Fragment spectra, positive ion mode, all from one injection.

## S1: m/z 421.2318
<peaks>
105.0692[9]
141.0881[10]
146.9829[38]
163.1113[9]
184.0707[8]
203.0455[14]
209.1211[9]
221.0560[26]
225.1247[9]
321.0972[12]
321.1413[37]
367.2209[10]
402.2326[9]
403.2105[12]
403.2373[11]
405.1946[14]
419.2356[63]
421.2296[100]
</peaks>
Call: Ion formula probably C18H39NaO7P+. tR 4.0 min.

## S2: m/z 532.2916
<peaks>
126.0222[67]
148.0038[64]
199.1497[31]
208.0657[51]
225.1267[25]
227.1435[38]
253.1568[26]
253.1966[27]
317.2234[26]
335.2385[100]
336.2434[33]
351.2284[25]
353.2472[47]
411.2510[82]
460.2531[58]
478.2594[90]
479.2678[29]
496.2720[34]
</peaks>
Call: Ion formula probably C26H46NO8S+. Confidence 0.57. tR 4.0 min.
Peak assignments: 126.0222 C2H8NO3S+ | 208.0657 C7H14NO4S+ | 225.1267 C16H17O+ | 227.1435 C16H19O+ | 253.1568 C18H21O+ | 317.2234 C24H29+ | 351.2284 C24H31O2+ | 460.2531 C26H38NO4S+ (loss of H8O4) | 478.2594 C26H40NO5S+ (loss of 3 H2O) | 479.2678 C23H43O8S+ (loss of C3H3N) | 496.2720 C26H42NO6S+ (loss of 2 H2O)

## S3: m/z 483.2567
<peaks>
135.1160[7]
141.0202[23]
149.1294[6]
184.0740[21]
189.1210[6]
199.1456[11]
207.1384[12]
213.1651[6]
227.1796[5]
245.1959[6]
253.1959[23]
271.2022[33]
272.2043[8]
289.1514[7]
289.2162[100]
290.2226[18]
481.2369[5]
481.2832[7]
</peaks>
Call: Ion formula probably C25H39O9+. Confidence 0.57. tR 4.0 min.
Peak assignments: 135.1160 C10H15+ | 207.1384 C13H19O2+ | 213.1651 C16H21+ | 227.1796 C17H23+ | 253.1959 C19H25+ | 289.2162 C19H29O2+
Ranked candidates for C25H38O9 [M+H]+: 11-beta-hydroxyandrosterone-3-glucuronide, CC12CC(O)C3C(CCC4CC(OC5OC(C(=O)O)C(O)C(O)C5O)CCC43C)C1CCC2=O, p=0.40 | other, p=0.60

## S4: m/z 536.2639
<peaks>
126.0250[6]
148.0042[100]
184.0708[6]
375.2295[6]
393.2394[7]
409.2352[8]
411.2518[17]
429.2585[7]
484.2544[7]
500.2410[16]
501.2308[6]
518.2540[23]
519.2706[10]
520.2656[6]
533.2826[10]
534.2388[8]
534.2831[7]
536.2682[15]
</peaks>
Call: Likely formula C26H43NO7S ([M+Na]+, ion C26H43NNaO7S+). Confidence 0.88. tR 4.1 min.
Peak assignments: 429.2585 C24H38NaO5+ | 518.2540 C26H41NNaO6S+ (loss of H2O) | 536.2682 C26H43NNaO7S+ (precursor)

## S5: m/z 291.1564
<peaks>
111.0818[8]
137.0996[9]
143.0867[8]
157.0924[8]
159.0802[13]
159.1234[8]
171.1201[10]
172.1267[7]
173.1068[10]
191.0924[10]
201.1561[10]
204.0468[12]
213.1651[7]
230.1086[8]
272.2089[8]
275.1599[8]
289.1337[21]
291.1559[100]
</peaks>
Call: Ion formula probably C15H24NaO4+. This ion alone may not settle the call. tR 4.1 min.

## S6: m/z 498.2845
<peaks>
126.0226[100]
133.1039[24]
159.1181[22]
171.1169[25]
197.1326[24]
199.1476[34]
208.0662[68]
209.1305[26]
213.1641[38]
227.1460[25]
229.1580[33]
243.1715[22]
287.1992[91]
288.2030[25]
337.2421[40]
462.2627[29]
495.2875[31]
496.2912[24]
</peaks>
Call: Likely formula C26H43NO6S ([M+H]+, ion C26H44NO6S+). Confidence 0.73. tR 4.1 min.
Peak assignments: 126.0226 C2H8NO3S+ | 133.1039 C7H17S+ | 159.1181 C12H15+ | 171.1169 C13H15+ | 197.1326 C15H17+ | 199.1476 C15H19+ | 209.1305 C16H17+ | 213.1641 C16H21+ | 227.1460 C13H23OS+ | 229.1580 C16H21O+ | 287.1992 C19H27O2+ | 337.2421 C17H37O4S+ | 462.2627 C26H40NO4S+ (loss of 2 H2O)

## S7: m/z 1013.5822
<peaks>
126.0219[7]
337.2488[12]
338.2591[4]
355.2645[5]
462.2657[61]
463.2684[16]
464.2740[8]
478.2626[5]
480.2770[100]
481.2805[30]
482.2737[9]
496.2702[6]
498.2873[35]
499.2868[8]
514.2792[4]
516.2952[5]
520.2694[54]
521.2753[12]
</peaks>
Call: Ion formula probably C52H89N2O13S2+. This ion alone may not settle the call. Confidence 0.86. tR 4.4 min.
Peak assignments: 126.0219 C2H8NO3S+

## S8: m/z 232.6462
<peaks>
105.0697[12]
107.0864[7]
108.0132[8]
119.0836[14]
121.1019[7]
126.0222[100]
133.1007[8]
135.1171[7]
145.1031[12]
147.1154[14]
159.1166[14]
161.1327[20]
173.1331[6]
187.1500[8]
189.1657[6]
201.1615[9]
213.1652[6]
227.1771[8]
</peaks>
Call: No annotation. tR 4.6 min.

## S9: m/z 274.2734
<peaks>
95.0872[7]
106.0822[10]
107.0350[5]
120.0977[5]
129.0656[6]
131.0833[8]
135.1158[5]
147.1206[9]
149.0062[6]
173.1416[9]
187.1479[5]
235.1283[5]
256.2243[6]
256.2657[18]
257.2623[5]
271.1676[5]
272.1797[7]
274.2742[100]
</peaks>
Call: Ion formula probably C16H36NO2+. tR 4.8 min.

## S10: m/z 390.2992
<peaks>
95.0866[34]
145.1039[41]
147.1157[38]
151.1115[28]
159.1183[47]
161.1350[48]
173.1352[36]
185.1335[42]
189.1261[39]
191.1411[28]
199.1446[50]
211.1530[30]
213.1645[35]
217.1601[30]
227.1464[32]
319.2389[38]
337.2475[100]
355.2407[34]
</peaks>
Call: Composition C24H40NO3+; not identified further. Likely class: Steroids and steroid derivatives. Confidence 0.99. tR 4.8 min.
Peak assignments: 95.0866 C7H11+ | 147.1157 C11H15+ | 151.1115 C10H15O+ | 159.1183 C12H15+ | 185.1335 C14H17+ | 189.1261 C13H17O+ | 191.1411 C13H19O+ | 213.1645 C16H21+ | 217.1601 C15H21O+ | 319.2389 C24H31+ (loss of H9NO3)

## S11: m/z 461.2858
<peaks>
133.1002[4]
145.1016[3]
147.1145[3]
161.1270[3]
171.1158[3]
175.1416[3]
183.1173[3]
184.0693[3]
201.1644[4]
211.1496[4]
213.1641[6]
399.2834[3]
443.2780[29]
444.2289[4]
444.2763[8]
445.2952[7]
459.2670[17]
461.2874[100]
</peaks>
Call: Ion formula probably C25H42NaO6+. Confidence 0.80. tR 5.0 min.
Peak assignments: 145.1016 C11H13+ | 183.1173 C14H15+ | 201.1644 C15H21+ | 211.1496 C16H19+ | 213.1641 C16H21+ | 399.2834 C24H40NaO3+ (loss of CH2O3) | 443.2780 C25H40NaO5+ (loss of H2O) | 461.2874 C25H42NaO6+ (precursor)

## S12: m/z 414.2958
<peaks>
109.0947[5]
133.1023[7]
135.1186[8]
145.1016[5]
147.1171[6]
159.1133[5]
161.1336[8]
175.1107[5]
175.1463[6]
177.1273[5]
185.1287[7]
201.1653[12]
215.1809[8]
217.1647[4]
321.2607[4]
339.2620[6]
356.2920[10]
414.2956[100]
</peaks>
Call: [M+H-2H2O]+ of C26H43NO5; best candidate, uncertain: glycodeoxycholic acid, CC(CCC(=O)NCC(=O)O)C1CCC2C3CCC4CC(O)CCC4(C)C3CC(O)C12C. A better scan would help confirm this. Confidence 0.51. tR 5.1 min.
Peak assignments: 133.1023 C10H13+ | 145.1016 C11H13+ | 147.1171 C11H15+ | 161.1336 C12H17+ | 175.1107 C12H15O+ | 175.1463 C13H19+ | 177.1273 C12H17O+ | 201.1653 C15H21+ | 215.1809 C16H23+ | 321.2607 C24H33+ (loss of C2H7NO3) | 356.2920 C24H38NO+ (loss of C2H2O2) | 414.2956 C26H40NO3+ (precursor)
Ranked candidates for C26H43NO5 [M+H-2H2O]+: glycodeoxycholic acid, CC(CCC(=O)NCC(=O)O)C1CCC2C3CCC4CC(O)CCC4(C)C3CC(O)C12C, p=0.51 | Glycoursodeoxycholic acid, CC(CCC(=O)NCC(=O)O)C1CCC2C3C(O)CC4CC(O)CCC4(C)C3CCC12C, p=0.06 | other, p=0.43

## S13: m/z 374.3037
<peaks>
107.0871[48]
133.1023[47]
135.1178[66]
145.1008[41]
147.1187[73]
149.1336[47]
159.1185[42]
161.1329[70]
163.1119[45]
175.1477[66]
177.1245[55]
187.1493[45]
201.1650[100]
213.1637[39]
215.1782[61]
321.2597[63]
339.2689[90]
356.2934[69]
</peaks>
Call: Ion formula probably C24H40NO2+. Confidence 0.70. tR 5.1 min.
Peak assignments: 133.1023 C10H13+ | 135.1178 C10H15+ | 145.1008 C11H13+ | 149.1336 C11H17+ | 161.1329 C12H17+ | 163.1119 C11H15O+ | 175.1477 C13H19+ | 187.1493 C14H19+ | 201.1650 C15H21+ | 213.1637 C16H21+ | 215.1782 C16H23+ | 321.2597 C24H33+ (loss of 2 H2O + NH3) | 339.2689 C24H35O+ (loss of H2O + NH3) | 356.2934 C24H38NO+ (loss of H2O)

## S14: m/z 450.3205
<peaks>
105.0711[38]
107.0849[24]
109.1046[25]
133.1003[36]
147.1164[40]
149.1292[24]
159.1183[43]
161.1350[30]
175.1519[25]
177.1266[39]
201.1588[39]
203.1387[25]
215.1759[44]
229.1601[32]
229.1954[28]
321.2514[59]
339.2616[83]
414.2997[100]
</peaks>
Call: [M+H]+ of C26H43NO5, probably Glycoursodeoxycholic acid, CC(CCC(=O)NCC(=O)O)C1CCC2C3C(O)CC4CC(O)CCC4(C)C3CCC12C. Likely class: Steroids and steroid derivatives. A better scan would help confirm this. Confidence 0.78. tR 5.1 min.
Peak assignments: 105.0711 C8H9+ | 107.0849 C8H11+ | 133.1003 C10H13+ | 147.1164 C11H15+ | 159.1183 C12H15+ | 177.1266 C12H17O+ | 229.1601 C16H21O+ | 229.1954 C17H25+ | 414.2997 C26H40NO3+ (loss of 2 H2O)
Ranked candidates for C26H43NO5 [M+H]+: Glycoursodeoxycholic acid, CC(CCC(=O)NCC(=O)O)C1CCC2C3C(O)CC4CC(O)CCC4(C)C3CCC12C, p=0.78 | glycodeoxycholic acid, CC(CCC(=O)NCC(=O)O)C1CCC2C3CCC4CC(O)CCC4(C)C3CC(O)C12C, p=0.03 | other, p=0.19

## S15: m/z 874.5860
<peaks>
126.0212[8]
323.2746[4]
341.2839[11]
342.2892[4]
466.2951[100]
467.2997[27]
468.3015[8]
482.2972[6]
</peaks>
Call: Likely formula C50H83NO9S ([M+H]+, ion C50H84NO9S+). Confidence 0.75. tR 5.3 min.
Peak assignments: 126.0212 C2H8NO3S+ | 482.2972 C26H44NO5S+

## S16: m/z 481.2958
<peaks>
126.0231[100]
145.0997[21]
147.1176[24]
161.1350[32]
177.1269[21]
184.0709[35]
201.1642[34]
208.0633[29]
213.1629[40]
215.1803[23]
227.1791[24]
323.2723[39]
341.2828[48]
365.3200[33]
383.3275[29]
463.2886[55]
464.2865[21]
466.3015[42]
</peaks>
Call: Precursor loses H2O to 463.2886. Small ions: 147.1176 C11H15+. tR 5.4 min.

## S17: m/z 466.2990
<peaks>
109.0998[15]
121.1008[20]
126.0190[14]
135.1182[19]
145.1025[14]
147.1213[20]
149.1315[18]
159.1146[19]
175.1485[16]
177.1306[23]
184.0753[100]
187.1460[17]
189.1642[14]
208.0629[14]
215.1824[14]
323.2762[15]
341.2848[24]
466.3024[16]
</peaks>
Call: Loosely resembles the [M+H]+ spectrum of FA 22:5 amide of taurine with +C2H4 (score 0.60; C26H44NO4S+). Ranked ion formulas (unconfirmed): C26H44NO4S+, score 0.46. Small ions: 135.1182 C10H15+, 126.0190 C5H4NO3+. tR 5.5 min.

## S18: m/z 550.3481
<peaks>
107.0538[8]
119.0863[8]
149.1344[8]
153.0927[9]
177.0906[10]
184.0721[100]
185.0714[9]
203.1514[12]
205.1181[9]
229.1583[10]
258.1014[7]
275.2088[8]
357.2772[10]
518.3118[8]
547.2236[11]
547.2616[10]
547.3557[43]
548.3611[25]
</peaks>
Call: Ion formula probably C27H53NO8P+. Confidence 0.55. tR 5.6 min.
Peak assignments: 119.0863 C9H11+ | 177.0906 C11H13O2+ | 229.1583 C16H21O+ | 357.2772 C24H37O2+

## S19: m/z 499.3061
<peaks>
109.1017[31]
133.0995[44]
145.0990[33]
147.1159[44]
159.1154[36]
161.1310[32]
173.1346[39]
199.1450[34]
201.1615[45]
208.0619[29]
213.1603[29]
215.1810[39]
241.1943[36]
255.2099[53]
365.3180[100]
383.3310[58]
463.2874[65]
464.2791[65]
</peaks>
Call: Ion formula probably C27H47O6S+. Confidence 0.76. tR 5.7 min.
Peak assignments: 109.1017 C8H13+ | 133.0995 C10H13+ | 147.1159 C11H15+ | 159.1154 C12H15+ | 161.1310 C12H17+ | 173.1346 C10H21S+ | 241.1943 C18H25+ | 255.2099 C19H27+ | 383.3310 C24H47OS+ | 463.2874 C27H43O4S+ (loss of 2 H2O)

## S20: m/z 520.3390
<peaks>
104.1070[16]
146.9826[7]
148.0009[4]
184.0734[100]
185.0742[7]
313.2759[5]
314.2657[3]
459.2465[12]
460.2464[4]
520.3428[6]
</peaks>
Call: A weak lead: LPC 18:2, C26H50NO7P, [M+H]+. Confidence 0.53. tR 5.9 min.
Peak assignments: 104.1070 C5H14NO+ | 146.9826 C4H4O4P+ | 313.2759 C19H37O3+ | 520.3428 C26H51NO7P+ (precursor)

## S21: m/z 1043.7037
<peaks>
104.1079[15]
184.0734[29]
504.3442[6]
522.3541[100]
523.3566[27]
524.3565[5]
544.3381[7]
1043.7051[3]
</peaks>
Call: Composition C52H105N2O14P2+; not identified further. Some main peaks are unassigned, so the spectrum may be mixed. tR 6.1 min.

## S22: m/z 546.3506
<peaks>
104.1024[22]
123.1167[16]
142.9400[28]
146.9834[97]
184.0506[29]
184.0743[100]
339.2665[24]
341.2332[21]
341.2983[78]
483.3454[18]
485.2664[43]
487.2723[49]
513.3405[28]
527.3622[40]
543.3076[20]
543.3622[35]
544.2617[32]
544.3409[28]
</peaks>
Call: Ion formula probably C26H54NNaO7P+. tR 6.3 min.

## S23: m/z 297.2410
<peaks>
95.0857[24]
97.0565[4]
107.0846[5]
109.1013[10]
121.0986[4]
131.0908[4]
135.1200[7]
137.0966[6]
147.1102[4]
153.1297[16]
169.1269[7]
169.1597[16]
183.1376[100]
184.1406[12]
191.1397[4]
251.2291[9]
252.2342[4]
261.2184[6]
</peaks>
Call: Likely formula C18H32O3 ([M+H]+, ion C18H33O3+). Confidence 0.79. tR 6.5 min.
Peak assignments: 95.0857 C7H11+ | 107.0846 C8H11+ | 109.1013 C8H13+ | 137.0966 C9H13O+ | 169.1597 C11H21O+ | 183.1376 C11H19O2+

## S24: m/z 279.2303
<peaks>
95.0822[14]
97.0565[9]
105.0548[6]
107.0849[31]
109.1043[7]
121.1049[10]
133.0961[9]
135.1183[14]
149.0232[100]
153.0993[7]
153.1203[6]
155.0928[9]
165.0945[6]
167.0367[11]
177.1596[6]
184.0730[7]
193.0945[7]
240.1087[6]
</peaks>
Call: Ion formula probably C18H31O2+. A better scan would help confirm this. Some main peaks are unassigned, so the spectrum may be mixed. tR 6.5 min.

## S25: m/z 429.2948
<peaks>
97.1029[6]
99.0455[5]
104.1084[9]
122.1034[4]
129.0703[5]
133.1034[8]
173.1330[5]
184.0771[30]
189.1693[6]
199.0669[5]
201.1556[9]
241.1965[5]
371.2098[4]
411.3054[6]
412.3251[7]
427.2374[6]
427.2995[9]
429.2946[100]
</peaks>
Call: Small ions: 173.1330 C13H17+, 129.0703 C10H9+, 104.1084 C5H14NO+, 99.0455 C5H7O2+. tR 6.5 min.

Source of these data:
Source given for the study: animalia
Acquired on: maXis
Preparation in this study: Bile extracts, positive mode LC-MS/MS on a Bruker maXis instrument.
Method: positive mode LC-MS/MS, maXis
Material: bile
Data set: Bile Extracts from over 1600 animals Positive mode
